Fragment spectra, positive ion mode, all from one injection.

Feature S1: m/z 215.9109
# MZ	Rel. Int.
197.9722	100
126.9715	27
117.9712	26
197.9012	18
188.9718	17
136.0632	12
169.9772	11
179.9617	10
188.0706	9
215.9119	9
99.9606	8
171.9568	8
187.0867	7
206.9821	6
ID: Likely inorganic or metal-containing ion. (p = 0.80). Observed at 10.3 min.

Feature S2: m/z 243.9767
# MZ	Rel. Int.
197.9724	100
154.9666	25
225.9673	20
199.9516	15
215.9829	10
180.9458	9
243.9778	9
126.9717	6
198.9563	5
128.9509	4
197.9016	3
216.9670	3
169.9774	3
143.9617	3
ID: Likely inorganic or metal-containing ion. (p = 0.80). Observed at 10.1 min.

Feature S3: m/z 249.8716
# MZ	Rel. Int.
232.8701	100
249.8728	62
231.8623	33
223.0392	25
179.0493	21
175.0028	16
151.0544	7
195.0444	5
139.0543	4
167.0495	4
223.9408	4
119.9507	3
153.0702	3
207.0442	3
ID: Likely inorganic or metal-containing ion. This scan alone may not settle the call. (p = 0.68). Observed at 9.9 min.

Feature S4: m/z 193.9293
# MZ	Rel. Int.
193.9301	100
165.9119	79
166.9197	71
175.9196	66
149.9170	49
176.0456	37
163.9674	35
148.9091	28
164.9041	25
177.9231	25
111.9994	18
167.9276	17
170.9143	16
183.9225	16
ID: Likely inorganic or metal-containing ion. (p = 0.80). Observed at 9.7 min.

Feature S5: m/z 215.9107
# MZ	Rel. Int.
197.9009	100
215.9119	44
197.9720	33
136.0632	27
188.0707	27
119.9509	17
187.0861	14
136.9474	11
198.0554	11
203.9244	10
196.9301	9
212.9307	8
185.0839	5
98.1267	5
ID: Likely inorganic or metal-containing ion. This scan alone may not settle the call. (p = 0.76). Observed at 11.3 min.

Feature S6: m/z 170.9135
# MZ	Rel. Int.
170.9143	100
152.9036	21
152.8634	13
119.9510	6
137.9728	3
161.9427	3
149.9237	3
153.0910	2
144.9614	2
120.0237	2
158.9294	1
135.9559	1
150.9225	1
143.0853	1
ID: Likely inorganic or metal-containing ion. (p = 0.80). Observed at 9.8 min.

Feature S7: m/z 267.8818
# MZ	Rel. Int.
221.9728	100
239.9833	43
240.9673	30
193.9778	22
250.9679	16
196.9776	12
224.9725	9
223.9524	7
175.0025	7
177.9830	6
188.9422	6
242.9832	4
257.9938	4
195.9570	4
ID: Likely inorganic or metal-containing ion. (p = 0.80). Observed at 10.3 min.

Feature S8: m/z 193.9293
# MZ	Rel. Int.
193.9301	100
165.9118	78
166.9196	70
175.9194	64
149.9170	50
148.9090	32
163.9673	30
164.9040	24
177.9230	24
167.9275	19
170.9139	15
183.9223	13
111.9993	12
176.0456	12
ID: Likely inorganic or metal-containing ion. (p = 0.80). Observed at 10.8 min.

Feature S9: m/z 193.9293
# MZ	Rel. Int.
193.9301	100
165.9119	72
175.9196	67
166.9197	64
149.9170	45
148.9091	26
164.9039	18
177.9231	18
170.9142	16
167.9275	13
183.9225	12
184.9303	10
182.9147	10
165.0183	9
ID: Likely inorganic or metal-containing ion. (p = 0.80). Observed at 11.9 min.

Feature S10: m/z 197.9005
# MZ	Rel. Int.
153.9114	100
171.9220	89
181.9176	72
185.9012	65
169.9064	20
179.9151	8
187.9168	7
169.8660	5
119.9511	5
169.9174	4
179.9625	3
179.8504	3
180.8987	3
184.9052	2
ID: Likely inorganic or metal-containing ion. (p = 0.80). Observed at 11.8 min.

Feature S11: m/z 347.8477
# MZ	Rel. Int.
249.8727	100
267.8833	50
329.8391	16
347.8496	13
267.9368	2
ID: Likely inorganic or metal-containing ion. (p = 0.80). Observed at 10.4 min.

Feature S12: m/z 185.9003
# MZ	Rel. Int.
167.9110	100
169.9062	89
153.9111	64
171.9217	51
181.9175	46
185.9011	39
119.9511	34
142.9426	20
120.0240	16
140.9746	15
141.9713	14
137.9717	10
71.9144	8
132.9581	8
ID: Likely inorganic or metal-containing ion. (p = 0.80). Observed at 11.3 min.

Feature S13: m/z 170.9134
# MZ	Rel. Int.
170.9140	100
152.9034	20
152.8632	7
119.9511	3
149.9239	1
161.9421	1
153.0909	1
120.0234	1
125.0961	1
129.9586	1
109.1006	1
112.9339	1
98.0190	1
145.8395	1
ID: Likely inorganic or metal-containing ion. (p = 0.80). Observed at 10.9 min.

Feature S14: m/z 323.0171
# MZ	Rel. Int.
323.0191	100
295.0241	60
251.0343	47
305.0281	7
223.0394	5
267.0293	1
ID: Formula candidates: C9H11N2O9S+ (88% of fragment height); C11H8N4O6P+ (88% of fragment height). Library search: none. Observed at 10.9 min.

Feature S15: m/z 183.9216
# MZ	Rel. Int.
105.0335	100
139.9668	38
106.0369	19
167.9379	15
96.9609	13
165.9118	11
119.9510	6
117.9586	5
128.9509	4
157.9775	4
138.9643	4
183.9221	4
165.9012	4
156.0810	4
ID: Likely inorganic or metal-containing ion. (p = 0.80). Observed at 10.1 min.

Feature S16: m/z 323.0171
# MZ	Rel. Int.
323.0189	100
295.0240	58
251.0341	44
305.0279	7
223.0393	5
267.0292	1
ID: Losses from the precursor: CO to 295.0240. Formula candidates: C9H11N2O9S+ (88% of fragment height); C11H8N4O6P+ (88% of fragment height). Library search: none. Observed at 11.9 min.

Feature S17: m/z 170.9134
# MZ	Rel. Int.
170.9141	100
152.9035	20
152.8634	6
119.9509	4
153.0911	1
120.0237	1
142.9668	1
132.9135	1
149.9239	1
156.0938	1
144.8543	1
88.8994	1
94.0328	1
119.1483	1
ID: Likely inorganic or metal-containing ion. (p = 0.80). Observed at 11.9 min.

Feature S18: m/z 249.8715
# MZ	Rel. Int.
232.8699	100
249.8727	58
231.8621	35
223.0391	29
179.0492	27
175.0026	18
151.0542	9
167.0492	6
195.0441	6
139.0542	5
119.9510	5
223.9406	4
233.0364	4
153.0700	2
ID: Likely inorganic or metal-containing ion. This scan alone may not settle the call. (p = 0.71). Observed at 12.0 min.

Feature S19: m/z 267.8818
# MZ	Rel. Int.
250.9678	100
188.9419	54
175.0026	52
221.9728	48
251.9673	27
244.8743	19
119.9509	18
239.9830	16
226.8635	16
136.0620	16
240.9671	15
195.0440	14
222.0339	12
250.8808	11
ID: Likely inorganic or metal-containing ion. This scan alone may not settle the call. (p = 0.72). Observed at 11.4 min.

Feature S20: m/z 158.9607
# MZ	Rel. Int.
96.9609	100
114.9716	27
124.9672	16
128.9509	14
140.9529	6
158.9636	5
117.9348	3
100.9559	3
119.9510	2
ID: Likely inorganic or metal-containing ion. (p = 0.80). Observed at 11.8 min.

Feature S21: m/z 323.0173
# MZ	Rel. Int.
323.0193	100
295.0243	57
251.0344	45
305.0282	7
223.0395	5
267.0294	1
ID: Losses from the precursor: CO to 295.0243. Formula candidates: C9H11N2O9S+ (88% of fragment height). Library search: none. Observed at 9.9 min.

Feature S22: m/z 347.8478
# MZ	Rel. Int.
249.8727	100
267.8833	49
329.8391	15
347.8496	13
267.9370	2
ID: Likely inorganic or metal-containing ion. (p = 0.80). Observed at 11.5 min.

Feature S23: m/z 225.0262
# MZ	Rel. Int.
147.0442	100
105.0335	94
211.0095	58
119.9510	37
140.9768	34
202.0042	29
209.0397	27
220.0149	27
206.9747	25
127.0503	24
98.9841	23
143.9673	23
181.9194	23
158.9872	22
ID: Losses from the precursor: H3PO4 to 127.0503. No formula scored well. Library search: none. Observed at 10.7 min.

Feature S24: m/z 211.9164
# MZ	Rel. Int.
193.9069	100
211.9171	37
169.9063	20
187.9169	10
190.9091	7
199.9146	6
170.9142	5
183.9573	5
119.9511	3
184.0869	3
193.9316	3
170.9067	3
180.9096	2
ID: Likely inorganic or metal-containing ion. (p = 0.80). Observed at 11.1 min.

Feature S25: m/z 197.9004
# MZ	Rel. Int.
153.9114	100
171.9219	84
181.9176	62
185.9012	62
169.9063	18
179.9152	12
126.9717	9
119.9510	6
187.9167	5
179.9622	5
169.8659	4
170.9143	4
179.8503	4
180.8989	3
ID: Likely inorganic or metal-containing ion. (p = 0.80). Observed at 10.8 min.

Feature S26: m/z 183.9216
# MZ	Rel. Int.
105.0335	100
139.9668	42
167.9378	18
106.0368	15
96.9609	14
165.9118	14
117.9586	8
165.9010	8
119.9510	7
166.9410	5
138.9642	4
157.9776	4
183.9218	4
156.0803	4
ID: Likely inorganic or metal-containing ion. (p = 0.80). Observed at 11.1 min.

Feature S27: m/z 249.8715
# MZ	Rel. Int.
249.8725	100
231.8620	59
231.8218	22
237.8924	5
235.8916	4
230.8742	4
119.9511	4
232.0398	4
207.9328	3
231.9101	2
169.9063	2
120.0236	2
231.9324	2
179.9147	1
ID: Likely inorganic or metal-containing ion. (p = 0.80). Observed at 11.4 min.

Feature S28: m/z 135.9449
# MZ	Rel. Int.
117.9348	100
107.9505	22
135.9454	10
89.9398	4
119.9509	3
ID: Likely inorganic or metal-containing ion. (p = 0.80). Observed at 10.6 min.

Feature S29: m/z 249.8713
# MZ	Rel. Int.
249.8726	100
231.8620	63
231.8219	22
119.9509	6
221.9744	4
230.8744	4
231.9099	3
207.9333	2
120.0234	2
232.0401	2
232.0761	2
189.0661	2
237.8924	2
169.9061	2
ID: Likely inorganic or metal-containing ion. (p = 0.80). Observed at 10.3 min.

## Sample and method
Source given for the study: environmental samples
Acquired on: LTQ Orbitrap Velos Pro
Study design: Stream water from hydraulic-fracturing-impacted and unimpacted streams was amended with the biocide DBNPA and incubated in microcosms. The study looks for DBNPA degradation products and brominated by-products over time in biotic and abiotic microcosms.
Time: day 21
Treatment: DBNPA biocide
Material: stream water
Microcosm type: biotic
Health: hydraulic fracturing impacted
Setting: Laurel stream
Study: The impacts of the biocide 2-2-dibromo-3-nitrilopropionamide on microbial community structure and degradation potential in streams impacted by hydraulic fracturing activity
